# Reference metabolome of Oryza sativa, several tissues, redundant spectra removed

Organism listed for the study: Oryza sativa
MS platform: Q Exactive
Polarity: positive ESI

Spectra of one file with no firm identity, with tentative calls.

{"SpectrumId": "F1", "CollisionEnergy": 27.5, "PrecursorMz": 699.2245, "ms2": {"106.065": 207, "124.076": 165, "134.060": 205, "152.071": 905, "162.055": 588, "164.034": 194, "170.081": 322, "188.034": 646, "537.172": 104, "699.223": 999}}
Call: Losses from the precursor: C6H10O5 to 537.172. Small ions: 170.081 C8H12NO3+, 152.071 C8H10NO2+, 124.076 C7H10NO+, 106.065 C7H8N+. Ranked ion formulas (unconfirmed): C30H39N2O17+ 0.11.

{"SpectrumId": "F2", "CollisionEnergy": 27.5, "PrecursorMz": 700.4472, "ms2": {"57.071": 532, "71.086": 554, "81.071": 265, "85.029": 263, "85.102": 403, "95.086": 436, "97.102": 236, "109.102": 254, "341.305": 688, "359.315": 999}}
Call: Best ion formula, uncertain: C33H66NO14+.
Peak formulas, by exact mass: 57.071 = C4H9+; 71.086 = C5H11+; 81.071 = C6H9+; 85.029 = C4H5O2+; 85.102 = C6H13+; 95.086 = C7H11+; 97.102 = C7H13+; 109.102 = C8H13+; 341.305 = C21H41O3+; 359.315 = C21H43O4+

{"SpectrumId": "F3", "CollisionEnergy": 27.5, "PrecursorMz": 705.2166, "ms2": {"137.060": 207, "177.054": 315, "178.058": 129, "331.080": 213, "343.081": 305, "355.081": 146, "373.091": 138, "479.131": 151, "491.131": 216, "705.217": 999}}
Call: No confident match or formula.
